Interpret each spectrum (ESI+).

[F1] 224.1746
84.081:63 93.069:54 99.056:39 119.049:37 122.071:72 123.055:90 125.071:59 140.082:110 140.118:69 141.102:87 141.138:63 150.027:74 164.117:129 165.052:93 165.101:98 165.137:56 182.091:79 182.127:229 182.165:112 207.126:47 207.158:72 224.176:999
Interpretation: Neutral losses: C2H2O to 182.165, C3H6 to 182.127, C3H9N to 165.101. Small ions: 164.117 C9H14N3+, 140.118 C7H14N3+, 140.082 C6H10N3O+, 122.071 C6H8N3+, 84.081 C5H10N+. tR 8 s.

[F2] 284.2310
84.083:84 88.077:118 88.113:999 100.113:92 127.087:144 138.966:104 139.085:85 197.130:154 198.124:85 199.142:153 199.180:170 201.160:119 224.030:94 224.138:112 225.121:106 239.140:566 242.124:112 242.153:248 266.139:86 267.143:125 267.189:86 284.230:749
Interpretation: Small ions: 100.113 C6H14N+, 88.113 C5H14N+. tR 9 s.

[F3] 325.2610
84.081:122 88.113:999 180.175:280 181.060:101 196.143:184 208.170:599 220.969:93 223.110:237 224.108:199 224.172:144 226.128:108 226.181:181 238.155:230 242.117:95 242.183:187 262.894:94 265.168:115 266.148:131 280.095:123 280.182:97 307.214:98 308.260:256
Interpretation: Small ions: 84.081 C5H10N+. tR 9 s.

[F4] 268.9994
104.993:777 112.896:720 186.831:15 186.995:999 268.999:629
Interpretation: Reads as salt cluster ion (C6H9O6Na4+). Estimated probability 0.89. tR 22 s.

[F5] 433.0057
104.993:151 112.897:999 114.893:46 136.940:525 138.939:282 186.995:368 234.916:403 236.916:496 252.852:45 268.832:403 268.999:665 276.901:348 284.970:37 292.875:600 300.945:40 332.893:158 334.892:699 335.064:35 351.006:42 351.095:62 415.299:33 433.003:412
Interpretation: Reads as inorganic or metal-containing ion. Estimated probability 0.80. tR 22 s.

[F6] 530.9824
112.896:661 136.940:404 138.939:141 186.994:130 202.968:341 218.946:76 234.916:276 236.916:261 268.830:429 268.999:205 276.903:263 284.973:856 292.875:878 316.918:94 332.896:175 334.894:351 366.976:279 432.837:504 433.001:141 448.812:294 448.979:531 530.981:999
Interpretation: Reads as inorganic or metal-containing ion. Estimated probability 0.80. tR 23 s.

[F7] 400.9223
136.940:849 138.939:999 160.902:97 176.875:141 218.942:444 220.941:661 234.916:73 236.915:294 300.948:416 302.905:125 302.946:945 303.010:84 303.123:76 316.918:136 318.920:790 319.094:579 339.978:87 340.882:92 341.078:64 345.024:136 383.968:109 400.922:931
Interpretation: Reads as inorganic or metal-containing ion. Estimated probability 0.80. tR 25 s.

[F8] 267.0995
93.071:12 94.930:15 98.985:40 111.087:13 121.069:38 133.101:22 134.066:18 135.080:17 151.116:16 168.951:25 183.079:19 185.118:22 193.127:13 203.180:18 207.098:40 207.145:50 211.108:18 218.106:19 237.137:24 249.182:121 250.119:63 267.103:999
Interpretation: Small ions: 133.101 C10H13+. tR 27 s.

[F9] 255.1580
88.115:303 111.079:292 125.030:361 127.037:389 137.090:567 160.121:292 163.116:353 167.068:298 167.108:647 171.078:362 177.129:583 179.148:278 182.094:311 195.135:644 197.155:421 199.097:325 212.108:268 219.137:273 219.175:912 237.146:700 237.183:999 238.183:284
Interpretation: Fragments: 219.137 C14H19O2+, 199.097 C10H15O4+, 197.155 C12H21O2+, 167.108 C10H15O2+. Ion formula probably C14H23O4+. tR 30 s.

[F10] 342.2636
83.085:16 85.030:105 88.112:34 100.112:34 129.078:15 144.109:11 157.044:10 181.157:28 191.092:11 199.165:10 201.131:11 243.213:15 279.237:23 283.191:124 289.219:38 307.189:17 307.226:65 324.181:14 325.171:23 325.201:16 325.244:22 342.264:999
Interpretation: Fragments: 307.226 C19H31O3+, 283.191 C16H27O4+. Ion formula probably C19H36NO4+. tR 32 s.

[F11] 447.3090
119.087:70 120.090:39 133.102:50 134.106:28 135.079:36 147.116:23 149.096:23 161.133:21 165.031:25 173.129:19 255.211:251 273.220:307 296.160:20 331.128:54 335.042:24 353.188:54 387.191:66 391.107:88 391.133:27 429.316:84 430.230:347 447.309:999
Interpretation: Small ions: 161.133 C12H17+, 133.102 C10H13+. tR 42 s.

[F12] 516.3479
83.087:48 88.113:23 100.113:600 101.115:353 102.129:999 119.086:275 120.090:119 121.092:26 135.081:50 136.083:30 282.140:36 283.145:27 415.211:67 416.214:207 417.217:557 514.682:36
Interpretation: Small ions: 135.081 C9H11O+, 119.086 C9H11+, 102.129 C6H16N+, 100.113 C6H14N+. tR 43 s.

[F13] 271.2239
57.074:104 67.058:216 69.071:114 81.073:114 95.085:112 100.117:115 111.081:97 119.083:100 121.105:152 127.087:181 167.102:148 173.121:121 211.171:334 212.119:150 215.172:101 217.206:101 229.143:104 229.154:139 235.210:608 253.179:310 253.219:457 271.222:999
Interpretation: No annotation. tR 47 s.

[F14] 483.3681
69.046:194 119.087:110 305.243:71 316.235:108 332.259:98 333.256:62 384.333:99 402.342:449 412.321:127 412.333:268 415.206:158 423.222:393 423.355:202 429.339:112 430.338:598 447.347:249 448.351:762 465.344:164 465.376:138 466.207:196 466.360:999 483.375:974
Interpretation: Neutral losses: 2 H2O to 447.347, 3 H2O to 429.339. tR 48 s.

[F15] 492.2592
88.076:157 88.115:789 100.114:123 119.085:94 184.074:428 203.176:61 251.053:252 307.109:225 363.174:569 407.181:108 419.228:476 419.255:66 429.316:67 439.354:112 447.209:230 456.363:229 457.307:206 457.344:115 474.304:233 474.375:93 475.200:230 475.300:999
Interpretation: Small ions: 119.085 C9H11+, 88.076 C4H10NO+. tR 54 s.

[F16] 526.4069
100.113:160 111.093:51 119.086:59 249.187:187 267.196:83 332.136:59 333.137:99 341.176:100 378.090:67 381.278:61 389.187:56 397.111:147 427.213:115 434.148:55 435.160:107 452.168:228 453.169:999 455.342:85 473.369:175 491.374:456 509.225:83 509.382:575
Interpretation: Neutral losses: NH3 to 509.382. Small ions: 119.086 C9H11+. tR 54 s.

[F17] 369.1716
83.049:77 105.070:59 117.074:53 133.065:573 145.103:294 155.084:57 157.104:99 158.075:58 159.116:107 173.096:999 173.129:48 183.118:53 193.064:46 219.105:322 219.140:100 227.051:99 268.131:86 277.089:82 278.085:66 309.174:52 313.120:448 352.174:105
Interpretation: Small ions: 159.116 C12H15+, 105.070 C8H9+. tR 55 s.

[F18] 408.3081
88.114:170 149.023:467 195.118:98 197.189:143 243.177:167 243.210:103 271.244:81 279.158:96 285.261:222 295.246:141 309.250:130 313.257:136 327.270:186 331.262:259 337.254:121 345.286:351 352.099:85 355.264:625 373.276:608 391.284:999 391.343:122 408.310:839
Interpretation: Tentative formulas, best first: C24H42NO4+ (score 0.71, explains 65%). If C24H42NO4+: main product ions: 391.284 C24H39O4+, 355.264 C24H35O2+. Neutral losses: NH3 to 391.284. tR 55 s.

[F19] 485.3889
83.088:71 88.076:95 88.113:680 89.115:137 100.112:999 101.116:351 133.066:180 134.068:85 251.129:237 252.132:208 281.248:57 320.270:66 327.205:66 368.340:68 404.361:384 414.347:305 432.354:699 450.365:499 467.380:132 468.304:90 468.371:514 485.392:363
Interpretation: Neutral losses: H2O to 467.380. Small ions: 100.112 C6H14N+, 88.113 C5H14N+, 88.076 C4H10NO+. tR 58 s.

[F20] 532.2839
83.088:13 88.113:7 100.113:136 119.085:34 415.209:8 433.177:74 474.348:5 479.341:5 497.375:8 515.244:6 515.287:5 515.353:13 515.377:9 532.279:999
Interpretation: Small ions: 119.085 C9H11+, 100.113 C6H14N+. tR 59 s.

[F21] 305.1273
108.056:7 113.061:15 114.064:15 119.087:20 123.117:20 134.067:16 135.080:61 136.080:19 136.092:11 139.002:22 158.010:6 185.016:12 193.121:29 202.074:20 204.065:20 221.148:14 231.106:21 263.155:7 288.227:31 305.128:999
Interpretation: Ion formula probably C12H27KO4P+. This ion alone may not settle the call. tR 68 s.

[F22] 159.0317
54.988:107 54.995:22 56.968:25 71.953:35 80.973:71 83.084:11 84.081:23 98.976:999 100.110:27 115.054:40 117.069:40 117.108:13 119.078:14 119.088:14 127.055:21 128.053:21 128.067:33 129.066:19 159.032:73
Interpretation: Reads as inorganic or metal-containing ion. Estimated probability 0.80. tR 70 s.

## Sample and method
Species: Homo sapiens
Run details: method: reversed-phase LC-MS, positive mode, QTOF; treatment: rest; material: plasma; clinical group: healthy control
Study: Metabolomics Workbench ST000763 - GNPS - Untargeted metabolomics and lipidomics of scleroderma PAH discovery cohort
